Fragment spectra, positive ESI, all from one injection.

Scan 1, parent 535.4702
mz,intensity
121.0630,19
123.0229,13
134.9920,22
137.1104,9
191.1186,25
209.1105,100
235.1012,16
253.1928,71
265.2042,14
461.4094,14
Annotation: The ion is C34H63O4+. A better scan would help confirm this. Retention time: 18.0 min.

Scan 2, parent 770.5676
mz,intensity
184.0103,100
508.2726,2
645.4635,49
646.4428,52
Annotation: Tentative composition C43H81NO8P+. A better scan would help confirm this. Retention time: 18.1 min.

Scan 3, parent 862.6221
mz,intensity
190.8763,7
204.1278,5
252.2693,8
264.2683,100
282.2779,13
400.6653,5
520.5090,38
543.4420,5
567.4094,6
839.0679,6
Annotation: Tentatively the lipid Hex2Cer 34:1;O2 (C46H87NO13, [M+H]+). Retention time: 18.2 min.
Peak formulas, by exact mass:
  m/z 264.2683 C18H34N+
  m/z 282.2779 C18H36NO+
  m/z 520.5090 C34H66NO2+
  m/z 567.4094 C29H59O10+

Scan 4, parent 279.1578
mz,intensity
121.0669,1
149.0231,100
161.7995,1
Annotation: Likely formula C16H22O4 ([M+H]+, ion C16H23O4+). Likely class: Benzene and substituted derivatives. Retention time: 18.4 min.
Peak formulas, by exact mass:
  m/z 149.0231 C8H5O3+
Chance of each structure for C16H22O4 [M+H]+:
  Dibutyl phthalate, CCCCOC(=O)c1ccccc1C(=O)OCCCC: 0.27
  Diisobutyl phthalate, CC(C)COC(=O)c1ccccc1C(=O)OCC(C)C: 0.06
  Octyl hydrogen phthalate, CCCCCCCCOC(=O)c1ccccc1C(=O)O: 0.05
  none of these: 0.62

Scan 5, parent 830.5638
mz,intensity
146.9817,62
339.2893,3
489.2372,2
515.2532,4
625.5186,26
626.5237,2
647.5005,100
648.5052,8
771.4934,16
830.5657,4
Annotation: Likely formula C46H82NO8P ([M+Na]+, ion C46H82NNaO8P+). Likely class: Glycerophospholipids. Retention time: 18.8 min.
Peak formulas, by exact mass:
  m/z 146.9817 C2H5NaO4P+
  m/z 625.5186 C41H69O4+
  m/z 771.4934 C43H73NaO8P+ (loss of C3H9N)
  m/z 830.5657 precursor

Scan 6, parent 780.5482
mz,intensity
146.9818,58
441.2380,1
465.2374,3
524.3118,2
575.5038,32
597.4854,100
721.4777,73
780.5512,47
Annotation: Likely formula C42H80NO8P ([M+Na]+, ion C42H80NNaO8P+). Likely class: Glycerophospholipids. Retention time: 18.8 min.
Peak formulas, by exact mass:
  m/z 146.9818 C2H5NaO4P+
  m/z 575.5038 C37H67O4+
  m/z 721.4777 C39H71NaO8P+ (loss of C3H9N)
  m/z 780.5512 precursor

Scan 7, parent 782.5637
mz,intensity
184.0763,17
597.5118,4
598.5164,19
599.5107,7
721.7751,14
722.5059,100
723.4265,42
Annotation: Tentative composition C44H81NO8P+. A better scan would help confirm this. Retention time: 19.1 min.

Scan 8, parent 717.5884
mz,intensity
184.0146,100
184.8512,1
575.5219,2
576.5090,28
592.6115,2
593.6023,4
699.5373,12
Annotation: Likely the lipid SM 35:1;O2 (C40H81N2O6P, [M+H]+). A better scan would help confirm this. Retention time: 19.3 min.
Peak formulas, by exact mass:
  m/z 184.0146 C7H7NO3P+
  m/z 576.5090 C33H71NO4P+

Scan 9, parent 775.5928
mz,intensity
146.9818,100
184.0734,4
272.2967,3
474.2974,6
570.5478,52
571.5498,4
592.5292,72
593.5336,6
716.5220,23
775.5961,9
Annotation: Tentative composition C42H84N2O8P+. Likely class: Glycerophospholipids. A better scan would help confirm this. Retention time: 19.3 min.
Peak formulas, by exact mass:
  m/z 474.2974 C24H45NO6P+
  m/z 592.5292 C37H70NO4+
  m/z 716.5220 C39H75NO8P+ (loss of C3H9N)
  m/z 775.5961 precursor

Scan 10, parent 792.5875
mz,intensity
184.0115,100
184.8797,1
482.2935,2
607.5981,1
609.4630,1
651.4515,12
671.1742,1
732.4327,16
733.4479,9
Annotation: Tentative composition C46H83NO7P+. Retention time: 19.4 min.

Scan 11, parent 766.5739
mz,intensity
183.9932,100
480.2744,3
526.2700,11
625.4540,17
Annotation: Tentative composition C44H81NO7P+. A better scan would help confirm this. Retention time: 19.6 min.

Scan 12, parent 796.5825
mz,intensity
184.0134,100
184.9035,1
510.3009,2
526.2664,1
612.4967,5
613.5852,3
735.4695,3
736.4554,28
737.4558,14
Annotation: Tentative composition C45H83NO8P+. Likely class: Glycerophospholipids. Retention time: 19.6 min.

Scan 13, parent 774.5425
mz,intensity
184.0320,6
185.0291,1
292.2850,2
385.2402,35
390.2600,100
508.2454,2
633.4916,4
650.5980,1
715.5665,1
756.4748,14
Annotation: The ion is C45H77NO7P+. A better scan would help confirm this. Retention time: 19.8 min.

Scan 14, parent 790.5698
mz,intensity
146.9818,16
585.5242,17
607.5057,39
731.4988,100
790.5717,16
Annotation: Likely formula C44H82NO7P ([M+Na]+, ion C44H82NNaO7P+). Likely class: Glycerophospholipids. Retention time: 19.9 min.
Peak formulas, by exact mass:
  m/z 146.9818 C2H5NaO4P+
  m/z 585.5242 C39H69O3+
  m/z 731.4988 C41H73NaO7P+ (loss of C3H9N)
  m/z 790.5717 precursor

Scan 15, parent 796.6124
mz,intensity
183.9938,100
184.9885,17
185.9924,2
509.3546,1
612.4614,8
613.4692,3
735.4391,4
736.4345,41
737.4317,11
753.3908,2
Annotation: Tentatively the lipid PC O-38:5 (C46H84NO7P, [M+H]+). The selected precursor is its M+2 isotope peak. Retention time: 20.0 min.

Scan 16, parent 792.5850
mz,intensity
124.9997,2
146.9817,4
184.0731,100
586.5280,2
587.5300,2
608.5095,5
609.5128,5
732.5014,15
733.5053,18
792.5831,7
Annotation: Likely the lipid PC O-38:6 (C46H82NO7P, [M+H]+). Retention time: 20.0 min.
Peak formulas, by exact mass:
  m/z 184.0731 C5H15NO4P+
  m/z 792.5831 precursor

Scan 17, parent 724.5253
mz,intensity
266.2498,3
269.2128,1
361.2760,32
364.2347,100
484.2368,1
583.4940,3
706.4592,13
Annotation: The ion is C41H75NO7P+. Retention time: 20.0 min.

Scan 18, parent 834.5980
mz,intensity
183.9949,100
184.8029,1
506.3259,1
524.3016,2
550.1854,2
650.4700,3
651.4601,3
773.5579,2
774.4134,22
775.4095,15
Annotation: Tentatively the lipid PC 40:6 (C48H84NO8P, [M+H]+). A better scan would help confirm this. Retention time: 20.1 min.

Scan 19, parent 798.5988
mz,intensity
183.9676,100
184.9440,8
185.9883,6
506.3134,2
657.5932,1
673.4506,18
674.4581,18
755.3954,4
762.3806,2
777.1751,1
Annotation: The ion is C45H85NO8P+. A better scan would help confirm this. Some main peaks are unassigned, so the spectrum may be mixed. Retention time: 20.1 min.

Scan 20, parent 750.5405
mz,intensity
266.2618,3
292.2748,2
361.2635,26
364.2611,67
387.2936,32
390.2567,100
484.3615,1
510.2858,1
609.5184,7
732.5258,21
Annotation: Tentative composition C43H77NO7P+. A better scan would help confirm this. Retention time: 20.2 min.

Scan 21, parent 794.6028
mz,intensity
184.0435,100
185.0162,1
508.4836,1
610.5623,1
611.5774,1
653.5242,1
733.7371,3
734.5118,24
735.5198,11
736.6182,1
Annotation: The ion is C46H85NO7P+. Likely class: Glycerophospholipids. A better scan would help confirm this. Retention time: 20.3 min.

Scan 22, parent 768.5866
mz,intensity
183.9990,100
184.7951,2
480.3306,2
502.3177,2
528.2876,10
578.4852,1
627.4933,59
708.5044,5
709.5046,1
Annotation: Tentative composition C44H83NO7P+. A better scan would help confirm this. Retention time: 20.4 min.

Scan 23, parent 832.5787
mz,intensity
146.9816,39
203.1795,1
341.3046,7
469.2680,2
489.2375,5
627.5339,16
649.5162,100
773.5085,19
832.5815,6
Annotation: Tentatively the lipid PC 38:4 (C46H84NO8P, [M+Na]+). Retention time: 20.6 min.
Peak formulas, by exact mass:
  m/z 146.9816 C2H5NaO4P+
  m/z 341.3046 C21H41O3+
  m/z 489.2375 C25H39NaO6P+
  m/z 627.5339 C41H71O4+
  m/z 773.5085 C43H75NaO8P+ (loss of C3H9N)
  m/z 832.5815 precursor

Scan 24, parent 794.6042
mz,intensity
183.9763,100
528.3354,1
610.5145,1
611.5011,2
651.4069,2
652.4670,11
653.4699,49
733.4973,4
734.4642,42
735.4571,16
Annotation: Tentatively the lipid PC 38:3 (C46H86NO8P, [M+H-H2O]+). Retention time: 20.7 min.
Peak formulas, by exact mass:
  m/z 652.4670 C37H67NO6P+

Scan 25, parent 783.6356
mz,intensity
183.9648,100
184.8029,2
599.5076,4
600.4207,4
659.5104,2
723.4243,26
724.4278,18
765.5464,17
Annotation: Tentative composition C45H88N2O6P+. A better scan would help confirm this. Some main peaks are unassigned, so the spectrum may be mixed. Retention time: 20.8 min.

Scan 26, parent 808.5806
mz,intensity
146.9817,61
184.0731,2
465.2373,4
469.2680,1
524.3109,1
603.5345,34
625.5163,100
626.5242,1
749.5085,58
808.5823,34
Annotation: Tentative composition C44H84NNaO8P+. Retention time: 20.8 min.
Peak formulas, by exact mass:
  m/z 146.9817 C2H5NaO4P+
  m/z 603.5345 C39H71O4+
  m/z 749.5085 C41H75NaO8P+ (loss of C3H9N)
  m/z 808.5823 precursor

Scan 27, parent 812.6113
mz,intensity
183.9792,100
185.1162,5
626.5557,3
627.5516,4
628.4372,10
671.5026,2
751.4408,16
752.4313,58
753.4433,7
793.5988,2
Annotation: Likely formula C46H86NO8P ([M+H]+, ion C46H87NO8P+). A better scan would help confirm this. Retention time: 20.9 min.
Peak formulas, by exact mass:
  m/z 185.1162 C10H17O3+

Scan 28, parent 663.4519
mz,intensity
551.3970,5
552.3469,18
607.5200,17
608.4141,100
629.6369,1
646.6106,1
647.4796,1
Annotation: [M+H]+ of C42H63O4P, probably Tris(2,4-di-tert-butylphenyl)phosphate, CC(C)(C)c1ccc(OP(=O)(Oc2ccc(C(C)(C)C)cc2C(C)(C)C)Oc2ccc(C(C)(C)C)cc2C(C)(C)C)c(C(C)(C)C)c1. Likely class: Organic phosphoric acids and derivatives. A better scan would help confirm this. Retention time: 21.2 min.
Chance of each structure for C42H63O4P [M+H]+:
  Tris(2,4-di-tert-butylphenyl)phosphate, CC(C)(C)c1ccc(OP(=O)(Oc2ccc(C(C)(C)C)cc2C(C)(C)C)Oc2ccc(C(C)(C)C)cc2C(C)(C)C)c(C(C)(C)C)c1: 0.78
  none of these: 0.22

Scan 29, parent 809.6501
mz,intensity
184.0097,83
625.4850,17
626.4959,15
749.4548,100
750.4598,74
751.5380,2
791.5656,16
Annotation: Tentative composition C47H90N2O6P+. A better scan would help confirm this. Some main peaks are unassigned, so the spectrum may be mixed. Retention time: 21.2 min.

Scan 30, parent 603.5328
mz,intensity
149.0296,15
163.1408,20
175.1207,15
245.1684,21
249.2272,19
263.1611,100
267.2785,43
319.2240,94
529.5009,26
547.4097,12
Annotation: Tentative composition C39H71O4+. Retention time: 21.2 min.

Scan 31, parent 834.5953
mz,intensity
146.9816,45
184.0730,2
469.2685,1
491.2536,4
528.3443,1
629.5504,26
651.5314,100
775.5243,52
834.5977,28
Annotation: Tentative composition C46H86NNaO8P+. Likely class: Glycerophospholipids. Retention time: 21.3 min.
Peak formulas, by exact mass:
  m/z 146.9816 C2H5NaO4P+
  m/z 629.5504 C41H73O4+
  m/z 775.5243 C43H77NaO8P+ (loss of C3H9N)
  m/z 834.5977 precursor

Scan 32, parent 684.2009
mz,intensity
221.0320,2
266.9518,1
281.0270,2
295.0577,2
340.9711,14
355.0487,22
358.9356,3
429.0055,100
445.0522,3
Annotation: Reads as siloxane background ion. A better scan would help confirm this. Retention time: 21.5 min.

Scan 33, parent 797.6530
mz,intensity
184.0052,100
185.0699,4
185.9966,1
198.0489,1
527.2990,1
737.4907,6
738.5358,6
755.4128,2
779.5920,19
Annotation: Tentative composition C46H90N2O6P+. A better scan would help confirm this. Some main peaks are unassigned, so the spectrum may be mixed. Retention time: 21.5 min.

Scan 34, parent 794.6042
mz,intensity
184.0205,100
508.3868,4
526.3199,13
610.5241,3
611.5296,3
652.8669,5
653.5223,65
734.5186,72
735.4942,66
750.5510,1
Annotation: Tentative composition C46H85NO7P+. A better scan would help confirm this. Some main peaks are unassigned, so the spectrum may be mixed. Retention time: 21.6 min.

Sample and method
Sample origin: Homo sapiens
Acquired on: LTQ Velos ETD
Study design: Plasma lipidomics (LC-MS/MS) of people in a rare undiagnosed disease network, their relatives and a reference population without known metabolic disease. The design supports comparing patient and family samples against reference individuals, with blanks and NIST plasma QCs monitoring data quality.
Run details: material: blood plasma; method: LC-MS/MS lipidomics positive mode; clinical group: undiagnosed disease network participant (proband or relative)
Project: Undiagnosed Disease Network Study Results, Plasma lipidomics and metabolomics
